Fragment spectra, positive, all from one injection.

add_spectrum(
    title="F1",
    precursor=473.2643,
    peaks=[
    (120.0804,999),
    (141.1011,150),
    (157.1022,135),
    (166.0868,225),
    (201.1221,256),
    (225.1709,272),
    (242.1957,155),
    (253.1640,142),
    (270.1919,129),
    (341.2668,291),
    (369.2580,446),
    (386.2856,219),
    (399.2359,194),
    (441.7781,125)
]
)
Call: Tentative formulas, best first: C26H37N2O6+ (score 0.13, explains 83%). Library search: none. It comes off at 199 s.

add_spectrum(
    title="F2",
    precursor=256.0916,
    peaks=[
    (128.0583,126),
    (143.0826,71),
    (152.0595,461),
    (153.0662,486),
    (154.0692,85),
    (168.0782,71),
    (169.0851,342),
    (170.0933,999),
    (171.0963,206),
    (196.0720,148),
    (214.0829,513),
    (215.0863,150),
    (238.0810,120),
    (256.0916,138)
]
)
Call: Neutral losses: H2O to 238.0810, C2H2O to 214.0829, C2H4O2 to 196.0720. Tentative formulas, best first: C10H14N3O5+ (score 0.36, explains 84%). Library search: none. It comes off at 246 s.

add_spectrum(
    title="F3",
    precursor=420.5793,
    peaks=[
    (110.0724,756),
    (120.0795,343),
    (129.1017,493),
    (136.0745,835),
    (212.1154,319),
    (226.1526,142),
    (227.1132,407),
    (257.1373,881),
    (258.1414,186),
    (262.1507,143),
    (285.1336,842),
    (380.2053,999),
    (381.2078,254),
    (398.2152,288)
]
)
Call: No formula scored well. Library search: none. It comes off at 232 s.

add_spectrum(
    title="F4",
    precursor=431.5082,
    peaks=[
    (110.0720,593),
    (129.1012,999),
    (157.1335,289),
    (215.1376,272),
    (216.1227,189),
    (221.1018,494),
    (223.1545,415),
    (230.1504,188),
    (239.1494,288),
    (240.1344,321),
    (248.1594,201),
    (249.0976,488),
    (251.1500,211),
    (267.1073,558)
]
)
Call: No formula scored well. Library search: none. It comes off at 200 s.

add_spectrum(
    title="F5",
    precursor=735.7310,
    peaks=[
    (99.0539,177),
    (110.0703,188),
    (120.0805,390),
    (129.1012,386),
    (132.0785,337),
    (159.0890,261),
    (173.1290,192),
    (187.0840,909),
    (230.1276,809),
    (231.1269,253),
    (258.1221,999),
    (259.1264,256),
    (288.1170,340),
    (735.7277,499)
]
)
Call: No formula scored well. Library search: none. It comes off at 263 s.

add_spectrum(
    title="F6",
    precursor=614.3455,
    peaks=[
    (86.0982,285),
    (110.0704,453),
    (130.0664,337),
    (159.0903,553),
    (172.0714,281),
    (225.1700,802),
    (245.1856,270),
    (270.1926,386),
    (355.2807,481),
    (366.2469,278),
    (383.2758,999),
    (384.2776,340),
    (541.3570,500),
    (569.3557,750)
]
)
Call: Small ions: 86.0982 C5H12N+. Often a marker: 86.0982 (leucine or isoleucine immonium); isomers are possible. No formula scored well. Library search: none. It comes off at 240 s.

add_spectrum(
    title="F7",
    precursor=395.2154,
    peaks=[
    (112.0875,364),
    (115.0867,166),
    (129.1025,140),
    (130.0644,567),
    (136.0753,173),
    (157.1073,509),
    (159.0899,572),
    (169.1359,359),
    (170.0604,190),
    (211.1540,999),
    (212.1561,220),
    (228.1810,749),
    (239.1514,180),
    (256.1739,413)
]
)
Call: Small ions: 115.0867 C5H11N2O+. Tentative formulas, best first: C19H28N6NaO2+ (score 0.33, explains 94%). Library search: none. It comes off at 191 s.

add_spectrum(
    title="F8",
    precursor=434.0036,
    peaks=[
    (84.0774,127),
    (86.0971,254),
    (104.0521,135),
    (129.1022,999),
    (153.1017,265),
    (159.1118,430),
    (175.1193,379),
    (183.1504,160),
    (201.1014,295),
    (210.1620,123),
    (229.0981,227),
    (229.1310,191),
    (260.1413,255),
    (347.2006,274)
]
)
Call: Small ions: 86.0971 C5H12N+. Often a marker: 86.0971 (leucine or isoleucine immonium); isomers are possible. No formula scored well. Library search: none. It comes off at 241 s.

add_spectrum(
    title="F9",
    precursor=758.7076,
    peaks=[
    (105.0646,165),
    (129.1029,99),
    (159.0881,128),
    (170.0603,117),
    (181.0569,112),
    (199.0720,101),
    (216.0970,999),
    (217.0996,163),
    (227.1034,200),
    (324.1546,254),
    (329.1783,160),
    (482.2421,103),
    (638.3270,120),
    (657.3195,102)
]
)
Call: Small ions: 105.0646 C3H9N2O2+. No formula scored well. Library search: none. It comes off at 231 s.

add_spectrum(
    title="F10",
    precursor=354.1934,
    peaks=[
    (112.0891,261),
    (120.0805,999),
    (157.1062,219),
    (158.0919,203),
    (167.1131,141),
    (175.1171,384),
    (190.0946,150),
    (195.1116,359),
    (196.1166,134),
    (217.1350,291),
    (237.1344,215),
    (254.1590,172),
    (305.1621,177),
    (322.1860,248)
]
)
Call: No formula scored well. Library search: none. It comes off at 198 s.

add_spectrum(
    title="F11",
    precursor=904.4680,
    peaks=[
    (237.1322,8),
    (254.1592,24),
    (389.1819,6),
    (486.2363,10),
    (510.2812,8),
    (740.3696,9),
    (748.3712,21),
    (749.3715,7),
    (757.4047,16),
    (874.4587,6,"C43H60N11O9+ (CH2O lost)"),
    (886.4584,18,"C44H60N11O9+ (H2O lost)"),
    (887.4407,50,"C44H59N10O10+ (NH3 lost)"),
    (888.4455,26,"C43H58N11O10+ (CH4 lost)"),
    (904.4669,999,"C44H62N11O10+ precursor")
]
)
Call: Tentatively [des-Arg(9)]-bradykinin, N=C(N)NCCCC(N)C(=O)N1CCCC1C(=O)N1CCCC1C(=O)NCC(=O)NC(Cc1ccccc1)C(=O)NC(CO)C(=O)N1CCCC1C(=O)NC(Cc1ccccc1)C(=O)O or a related isomer (C44H61N11O10, [M+H]+). (p = 0.51). It comes off at 209 s.
Structure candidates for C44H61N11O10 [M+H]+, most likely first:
[des-Arg(9)]-bradykinin, N=C(N)NCCCC(N)C(=O)N1CCCC1C(=O)N1CCCC1C(=O)NCC(=O)NC(Cc1ccccc1)C(=O)NC(CO)C(=O)N1CCCC1C(=O)NC(Cc1ccccc1)C(=O)O 0.38
something else 0.62

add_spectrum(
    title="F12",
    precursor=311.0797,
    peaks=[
    (92.0504,128,"C6H6N+ (piece *c1ccc(N)cc1)"),
    (108.0442,485,"C6H6NO+"),
    (127.0500,43,"C5H7N2O2+"),
    (141.0525,83),
    (154.0611,162,"C6H8N3O2+ (piece *Nc1cc(OC)nc(OC)n1)"),
    (155.0677,57),
    (156.0109,243,"C6H6NO2S+ (piece *S(=O)(=O)c1ccc(N)cc1)"),
    (156.0758,999,"C6H10N3O2+ (piece *Nc1cc(OC)nc(OC)n1)"),
    (157.0790,67),
    (173.0574,152,"C6H9N2O4+"),
    (218.0220,87),
    (230.0794,93),
    (245.1019,119,"C12H13N4O2+ (H2O2S lost)"),
    (311.0791,115,"C12H15N4O4S+ precursor")
]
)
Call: Likely Sulfadimethoxine, COc1cc(NS(=O)(=O)c2ccc(N)cc2)nc(OC)n1 (C12H14N4O4S, [M+H]+). (p = 0.78). It comes off at 230 s.
Structure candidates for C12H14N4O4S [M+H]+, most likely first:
Sulfadimethoxine, COc1cc(NS(=O)(=O)c2ccc(N)cc2)nc(OC)n1 0.78
sulphamoprine, COc1cc(OC)nc(NS(=O)(=O)c2ccc(N)cc2)n1 0.09
Sulfadoxine, COc1ncnc(NS(=O)(=O)c2ccc(N)cc2)c1OC 0.05
something else 0.08

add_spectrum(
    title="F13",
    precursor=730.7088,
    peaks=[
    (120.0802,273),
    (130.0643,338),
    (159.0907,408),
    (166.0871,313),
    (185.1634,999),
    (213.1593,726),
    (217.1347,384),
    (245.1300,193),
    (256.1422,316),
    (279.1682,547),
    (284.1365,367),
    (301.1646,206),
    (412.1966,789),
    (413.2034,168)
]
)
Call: No formula scored well. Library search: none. It comes off at 279 s.

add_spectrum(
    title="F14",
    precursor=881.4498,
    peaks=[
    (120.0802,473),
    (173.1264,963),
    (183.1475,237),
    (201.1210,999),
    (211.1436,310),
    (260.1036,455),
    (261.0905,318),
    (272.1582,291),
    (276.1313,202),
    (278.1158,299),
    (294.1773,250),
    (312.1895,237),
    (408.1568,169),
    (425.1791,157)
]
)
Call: No formula scored well. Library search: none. It comes off at 249 s.

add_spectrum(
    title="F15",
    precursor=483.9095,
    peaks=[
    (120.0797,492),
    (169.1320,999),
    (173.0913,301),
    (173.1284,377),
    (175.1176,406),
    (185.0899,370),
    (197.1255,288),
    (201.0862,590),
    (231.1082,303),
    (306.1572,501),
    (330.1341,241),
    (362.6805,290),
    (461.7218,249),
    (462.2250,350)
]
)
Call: No formula scored well. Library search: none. It comes off at 206 s.

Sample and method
Source: Mus musculus
MS platform: impact
Sample: extract: methanol-water (1:1); material: caecum tissue; method: C18 RP-UHPLC, Bruker Maxis Impact, positive ESI; health: colorectal cancer
Project: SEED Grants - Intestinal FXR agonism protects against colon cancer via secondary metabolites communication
Keywords: SEED Grants, Mouse, GNPS, Metabolomics
